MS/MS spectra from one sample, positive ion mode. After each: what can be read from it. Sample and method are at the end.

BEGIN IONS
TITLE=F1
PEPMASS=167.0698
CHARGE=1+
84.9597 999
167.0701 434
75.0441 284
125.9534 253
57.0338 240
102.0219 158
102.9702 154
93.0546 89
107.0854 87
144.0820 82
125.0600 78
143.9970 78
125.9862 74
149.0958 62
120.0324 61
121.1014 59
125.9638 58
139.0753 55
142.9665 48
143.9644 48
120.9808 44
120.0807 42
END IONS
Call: The ion is C9H11O3+. A better scan would help confirm this. Some main peaks are unassigned, so the spectrum may be mixed. Retention time: 3.8 min.

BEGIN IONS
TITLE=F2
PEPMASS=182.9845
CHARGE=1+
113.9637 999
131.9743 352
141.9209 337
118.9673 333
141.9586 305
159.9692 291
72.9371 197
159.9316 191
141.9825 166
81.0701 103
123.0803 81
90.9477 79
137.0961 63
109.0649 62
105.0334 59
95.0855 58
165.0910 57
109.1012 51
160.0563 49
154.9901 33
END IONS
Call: Reads as inorganic or metal-containing ion. Retention time: 4.0 min.

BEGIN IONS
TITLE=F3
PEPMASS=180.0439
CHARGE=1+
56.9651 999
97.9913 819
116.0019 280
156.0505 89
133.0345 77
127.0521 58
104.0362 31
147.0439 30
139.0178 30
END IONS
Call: Reads as calcium adduct ion (CaC6H10N3O+). Retention time: 4.1 min.

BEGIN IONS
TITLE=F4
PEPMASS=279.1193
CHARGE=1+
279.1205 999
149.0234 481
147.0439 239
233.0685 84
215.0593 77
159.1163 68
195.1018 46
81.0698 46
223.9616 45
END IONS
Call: Tentative composition C13H20NaO5+. Another ion of the same compound would help confirm this. Retention time: 3.8 min.
Assigned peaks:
- 279.1205 = C13H20NaO5+ precursor
- 195.1018 = C11H15O3+
- 159.1163 = C12H15+
- 149.0234 = C8H5O3+
- 147.0439 = C9H7O2+
- 81.0698 = C6H9+

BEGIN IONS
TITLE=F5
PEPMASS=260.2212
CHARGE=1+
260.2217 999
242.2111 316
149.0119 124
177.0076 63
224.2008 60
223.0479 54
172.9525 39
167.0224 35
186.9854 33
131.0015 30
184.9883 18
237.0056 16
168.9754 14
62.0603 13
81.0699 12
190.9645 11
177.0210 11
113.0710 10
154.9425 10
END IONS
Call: Likely formula C14H29NO3 ([M+H]+, ion C14H30NO3+). Retention time: 3.9 min.
Possible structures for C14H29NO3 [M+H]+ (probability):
- 12-(2-hydroxyethylamino)dodecanoic acid, O=C(O)CCCCCCCCCCCNCCO (40%)
- 2-(hydroxymethyl)-5-nonylpyrrolidine-3,4-diol, CCCCCCCCCC1NC(CO)C(O)C1O (7%)
- none of these (53%)
Assigned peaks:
- 260.2217 = C14H30NO3+ precursor
- 242.2111 = C14H28NO2+
- 224.2008 = C14H26NO+
- 62.0603 = C2H8NO+

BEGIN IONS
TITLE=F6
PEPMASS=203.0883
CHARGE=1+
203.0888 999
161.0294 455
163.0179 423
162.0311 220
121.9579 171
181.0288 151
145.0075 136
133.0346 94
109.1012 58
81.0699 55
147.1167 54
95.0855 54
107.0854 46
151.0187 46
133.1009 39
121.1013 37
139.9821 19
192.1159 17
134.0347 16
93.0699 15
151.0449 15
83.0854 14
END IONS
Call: Tentative composition C7H16NaO5+. Another ion of the same compound would help confirm this. Some main peaks are unassigned, so the spectrum may be mixed. Retention time: 4.0 min.

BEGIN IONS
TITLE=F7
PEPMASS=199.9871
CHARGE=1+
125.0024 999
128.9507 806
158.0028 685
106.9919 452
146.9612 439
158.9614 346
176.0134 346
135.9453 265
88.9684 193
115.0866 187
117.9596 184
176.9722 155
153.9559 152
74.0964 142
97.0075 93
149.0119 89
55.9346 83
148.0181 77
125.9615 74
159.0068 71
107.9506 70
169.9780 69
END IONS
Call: Reads as iron adduct ion (FeC5H8N2O3+). Retention time: 4.0 min.

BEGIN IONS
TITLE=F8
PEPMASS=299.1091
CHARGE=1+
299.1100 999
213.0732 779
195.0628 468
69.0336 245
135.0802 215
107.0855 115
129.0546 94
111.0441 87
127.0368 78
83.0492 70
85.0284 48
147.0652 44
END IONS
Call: [M+Na]+ of C12H20O7, probably 3R-[3R-(3R-Hydroxybutyryloxy)-butyryloxy)buteric acid, CC(O)CC(=O)OC(C)CC(=O)OC(C)CC(=O)O. Retention time: 3.8 min.
Possible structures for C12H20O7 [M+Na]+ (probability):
- 3R-[3R-(3R-Hydroxybutyryloxy)-butyryloxy)buteric acid, CC(O)CC(=O)OC(C)CC(=O)OC(C)CC(=O)O (71%)
- none of these (29%)
Assigned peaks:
- 299.1100 = C12H20NaO7+ precursor
- 213.0732 = C8H14NaO5+
- 195.0628 = C8H12NaO4+
- 147.0652 = C6H11O4+
- 135.0802 = C9H11O+
- 129.0546 = C6H9O3+
- 127.0368 = C4H8NaO3+
- 111.0441 = C6H7O2+
- 107.0855 = C8H11+
- 85.0284 = C4H5O2+
- 83.0492 = C5H7O+
- 69.0336 = C4H5O+

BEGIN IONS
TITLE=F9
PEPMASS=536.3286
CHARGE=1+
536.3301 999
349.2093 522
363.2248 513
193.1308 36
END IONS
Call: Tentative composition C26H47N3NaO7+. Retention time: 4.2 min.
Assigned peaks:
- 536.3301 = C26H47N3NaO7+ precursor
- 363.2248 = C18H32N2NaO4+
- 349.2093 = C17H30N2NaO4+
- 193.1308 = C9H18N2NaO+

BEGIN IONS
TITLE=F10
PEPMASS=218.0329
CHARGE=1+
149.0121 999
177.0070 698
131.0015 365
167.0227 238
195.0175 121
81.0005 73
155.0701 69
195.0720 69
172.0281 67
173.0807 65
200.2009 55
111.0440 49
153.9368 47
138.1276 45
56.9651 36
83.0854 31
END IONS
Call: Reads as metal adduct ion. Retention time: 3.8 min.

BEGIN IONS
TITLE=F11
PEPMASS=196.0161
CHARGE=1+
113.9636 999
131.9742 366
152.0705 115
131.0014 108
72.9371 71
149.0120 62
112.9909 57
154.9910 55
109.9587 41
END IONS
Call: Reads as iron adduct ion (FeC6H10N3O+). Retention time: 3.7 min.

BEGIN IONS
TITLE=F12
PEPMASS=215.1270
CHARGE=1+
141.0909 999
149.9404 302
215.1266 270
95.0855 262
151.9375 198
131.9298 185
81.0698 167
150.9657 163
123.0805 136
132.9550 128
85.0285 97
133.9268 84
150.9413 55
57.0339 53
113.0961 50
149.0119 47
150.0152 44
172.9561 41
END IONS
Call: Likely formula C11H18O4 ([M+H]+, ion C11H19O4+). Retention time: 4.2 min.
Assigned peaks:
- 215.1266 = C11H19O4+ precursor
- 141.0909 = C8H13O2+
- 123.0805 = C8H11O+
- 113.0961 = C7H13O+
- 95.0855 = C7H11+
- 85.0285 = C4H5O2+
- 81.0698 = C6H9+
- 57.0339 = C3H5O+

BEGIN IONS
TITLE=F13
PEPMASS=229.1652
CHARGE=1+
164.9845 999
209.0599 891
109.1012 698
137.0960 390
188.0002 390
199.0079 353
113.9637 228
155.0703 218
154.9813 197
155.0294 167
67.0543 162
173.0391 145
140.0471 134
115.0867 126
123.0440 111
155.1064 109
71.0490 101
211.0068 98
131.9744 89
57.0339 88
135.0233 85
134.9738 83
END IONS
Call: The ion is C10H21N4O2+. A better scan would help confirm this. Some main peaks are unassigned, so the spectrum may be mixed. Retention time: 3.8 min.

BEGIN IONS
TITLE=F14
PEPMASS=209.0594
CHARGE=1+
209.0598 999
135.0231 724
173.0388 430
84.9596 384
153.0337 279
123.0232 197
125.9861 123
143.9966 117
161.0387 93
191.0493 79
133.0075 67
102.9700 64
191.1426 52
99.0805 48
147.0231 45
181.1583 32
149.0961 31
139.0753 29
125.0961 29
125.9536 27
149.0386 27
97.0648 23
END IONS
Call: Mass differences fit H2O to 191.0493, 2 H2O to 173.0388. Low-mass fragments fit 99.0805 C6H11O+. No formula scored well. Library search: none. Retention time: 3.9 min.

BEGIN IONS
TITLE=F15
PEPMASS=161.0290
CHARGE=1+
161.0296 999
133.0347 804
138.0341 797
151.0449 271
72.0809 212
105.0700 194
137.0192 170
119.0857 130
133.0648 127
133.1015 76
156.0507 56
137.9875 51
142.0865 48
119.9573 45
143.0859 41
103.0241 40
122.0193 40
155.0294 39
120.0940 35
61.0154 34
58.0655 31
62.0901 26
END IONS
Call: Reads as magnesium adduct ion (MgC4H9O5+). Retention time: 3.9 min.

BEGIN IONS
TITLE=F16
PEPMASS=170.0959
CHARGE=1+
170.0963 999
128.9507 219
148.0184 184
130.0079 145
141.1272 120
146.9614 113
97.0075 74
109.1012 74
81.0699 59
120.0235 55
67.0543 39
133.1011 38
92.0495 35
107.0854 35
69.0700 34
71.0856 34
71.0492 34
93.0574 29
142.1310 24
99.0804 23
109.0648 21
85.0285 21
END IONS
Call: Tentative composition C12H12N+. Retention time: 3.9 min.

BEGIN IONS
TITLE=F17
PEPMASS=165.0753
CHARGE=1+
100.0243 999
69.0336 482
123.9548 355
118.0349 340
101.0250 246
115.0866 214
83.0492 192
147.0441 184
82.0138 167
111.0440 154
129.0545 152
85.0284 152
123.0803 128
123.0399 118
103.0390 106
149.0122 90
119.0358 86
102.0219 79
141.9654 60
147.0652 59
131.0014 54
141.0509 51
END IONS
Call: Likely formula C6H12O5 ([M+H]+, ion C6H13O5+). Some main peaks are unassigned, so the spectrum may be mixed. Retention time: 3.8 min.

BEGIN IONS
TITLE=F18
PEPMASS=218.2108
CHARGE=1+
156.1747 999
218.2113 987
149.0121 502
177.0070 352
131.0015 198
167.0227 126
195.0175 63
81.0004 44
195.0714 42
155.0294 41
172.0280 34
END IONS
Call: Likely formula C12H27NO2 ([M+H]+, ion C12H28NO2+). Retention time: 4.0 min.

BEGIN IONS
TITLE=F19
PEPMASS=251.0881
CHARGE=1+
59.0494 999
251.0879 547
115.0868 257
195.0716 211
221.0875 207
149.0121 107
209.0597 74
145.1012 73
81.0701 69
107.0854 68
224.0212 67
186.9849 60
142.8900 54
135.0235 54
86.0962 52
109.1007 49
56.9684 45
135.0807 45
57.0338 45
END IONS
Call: Low-mass fragments fit 115.0868 C5H11N2O+, 107.0854 C8H11+, 81.0701 C6H9+, 59.0494 C3H7O+. No formula scored well. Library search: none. Retention time: 3.8 min.

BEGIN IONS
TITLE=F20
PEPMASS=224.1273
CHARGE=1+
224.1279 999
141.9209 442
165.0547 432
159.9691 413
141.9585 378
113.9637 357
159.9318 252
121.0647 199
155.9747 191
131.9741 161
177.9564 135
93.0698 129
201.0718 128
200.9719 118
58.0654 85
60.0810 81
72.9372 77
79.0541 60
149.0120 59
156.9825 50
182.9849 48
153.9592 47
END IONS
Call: Tentative composition C12H18NO3+. Another ion of the same compound would help confirm this. Some main peaks are unassigned, so the spectrum may be mixed. Retention time: 3.9 min.

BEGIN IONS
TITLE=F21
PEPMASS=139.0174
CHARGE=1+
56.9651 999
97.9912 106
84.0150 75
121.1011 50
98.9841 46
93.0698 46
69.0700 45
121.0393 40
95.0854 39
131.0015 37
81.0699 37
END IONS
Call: Reads as calcium adduct ion (CaC4H7N2O+). Retention time: 4.0 min.

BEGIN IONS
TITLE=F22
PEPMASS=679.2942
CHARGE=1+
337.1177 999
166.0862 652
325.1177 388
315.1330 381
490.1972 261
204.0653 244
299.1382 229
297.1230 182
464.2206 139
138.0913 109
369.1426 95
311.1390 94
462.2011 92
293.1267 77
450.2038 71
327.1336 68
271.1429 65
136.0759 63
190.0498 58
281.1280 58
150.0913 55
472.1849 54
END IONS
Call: Tentatively Hv-NCC-1, COC(=O)C1C(=O)c2c([nH]c(Cc3[nH]c(C=O)c(C)c3CCO)c2C)C1c1[nH]c(CC2NC(=O)C(C(O)CO)=C2C)c(C)c1CCC(=O)O (C35H42N4O10, [M+H]+). Class: Tetrapyrroles and derivatives. Retention time: 3.9 min.
Possible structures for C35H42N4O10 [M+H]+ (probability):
- Hv-NCC-1, COC(=O)C1C(=O)c2c([nH]c(Cc3[nH]c(C=O)c(C)c3CCO)c2C)C1c1[nH]c(CC2NC(=O)C(C(O)CO)=C2C)c(C)c1CCC(=O)O (56%)
- none of these (44%)
Assigned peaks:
- 490.1972 = C27H28N3O6+
- 472.1849 = C27H26N3O5+
- 462.2011 = C26H28N3O5+
- 337.1177 = C19H17N2O4+
- 327.1336 = C18H19N2O4+
- 325.1177 = C18H17N2O4+
- 315.1330 = C17H19N2O4+
- 311.1390 = C18H19N2O3+
- 299.1382 = C17H19N2O3+
- 297.1230 = C17H17N2O3+
- 281.1280 = C17H17N2O2+
- 204.0653 = C11H10NO3+
- 190.0498 = C10H8NO3+
- 166.0862 = C9H12NO2+
- 150.0913 = C9H12NO+
- 138.0913 = C8H12NO+
- 136.0759 = C8H10NO+

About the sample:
Source: Ursus arctos
Instrument: Q Exactive
Study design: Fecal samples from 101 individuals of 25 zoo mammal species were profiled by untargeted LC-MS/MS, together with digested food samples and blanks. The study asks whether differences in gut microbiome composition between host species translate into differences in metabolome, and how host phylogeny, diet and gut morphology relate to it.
Material: feces
Extract: 50% methanol
Method: LC-MS/MS, Q Exactive, DDA
Dataset: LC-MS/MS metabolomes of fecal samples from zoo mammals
